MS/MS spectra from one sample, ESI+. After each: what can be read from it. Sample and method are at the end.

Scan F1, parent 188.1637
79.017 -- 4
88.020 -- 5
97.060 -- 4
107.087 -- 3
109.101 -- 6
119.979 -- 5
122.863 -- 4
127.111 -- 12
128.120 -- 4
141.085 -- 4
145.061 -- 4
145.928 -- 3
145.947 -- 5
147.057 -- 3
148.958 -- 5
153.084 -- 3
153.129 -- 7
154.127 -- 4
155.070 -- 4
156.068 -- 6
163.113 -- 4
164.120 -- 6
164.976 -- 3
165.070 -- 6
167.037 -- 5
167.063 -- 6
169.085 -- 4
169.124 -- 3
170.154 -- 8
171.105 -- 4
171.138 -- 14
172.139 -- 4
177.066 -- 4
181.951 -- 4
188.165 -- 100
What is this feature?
Ion formula probably C10H22NO2+. Retention time: 3.7 min.

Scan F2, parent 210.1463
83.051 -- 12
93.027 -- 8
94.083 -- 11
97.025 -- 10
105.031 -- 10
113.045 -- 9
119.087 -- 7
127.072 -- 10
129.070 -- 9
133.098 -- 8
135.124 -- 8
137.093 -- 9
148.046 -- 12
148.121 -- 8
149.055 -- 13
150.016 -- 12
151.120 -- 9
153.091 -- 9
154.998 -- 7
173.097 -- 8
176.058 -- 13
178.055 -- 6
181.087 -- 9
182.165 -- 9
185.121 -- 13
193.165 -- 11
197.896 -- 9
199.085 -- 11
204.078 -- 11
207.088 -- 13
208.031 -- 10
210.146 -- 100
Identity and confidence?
Ion formula probably C10H21NNaO2+. Another ion of the same compound would help confirm this. Retention time: 3.7 min.

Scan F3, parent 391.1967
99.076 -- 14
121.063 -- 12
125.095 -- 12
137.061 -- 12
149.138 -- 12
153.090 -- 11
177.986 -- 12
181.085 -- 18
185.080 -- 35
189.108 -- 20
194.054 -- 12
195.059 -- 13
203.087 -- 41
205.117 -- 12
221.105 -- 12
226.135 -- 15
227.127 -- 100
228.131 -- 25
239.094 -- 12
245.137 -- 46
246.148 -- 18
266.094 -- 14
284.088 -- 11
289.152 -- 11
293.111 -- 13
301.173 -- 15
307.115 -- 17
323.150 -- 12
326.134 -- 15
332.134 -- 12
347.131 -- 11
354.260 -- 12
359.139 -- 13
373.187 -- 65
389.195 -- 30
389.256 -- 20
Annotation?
Ion C18H31O9+, likely [M+H]+ of C18H30O9; structure open. A better scan would help confirm this. Retention time: 3.8 min.
Peak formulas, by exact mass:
121.063 = C8H9O+
125.095 = C8H13O+
137.061 = C8H9O2+
153.090 = C9H13O2+
181.085 = C10H13O3+
185.080 = C9H13O4+
203.087 = C16H11+
227.127 = C12H19O4+
245.137 = C12H21O5+
307.115 = C16H19O6+
323.150 = C17H23O6+
347.131 = C15H23O9+
373.187 = C18H29O8+

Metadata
Species: Homo sapiens
Mass spectrometer: maXis
Study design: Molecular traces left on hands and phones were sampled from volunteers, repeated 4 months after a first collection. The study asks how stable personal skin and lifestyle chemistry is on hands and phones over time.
Extract: ethanol-water (1:1)
Method: maXis Impact, ESI positive
Time: 4 months after first collection (Time2)
Material: hand skin swab
Data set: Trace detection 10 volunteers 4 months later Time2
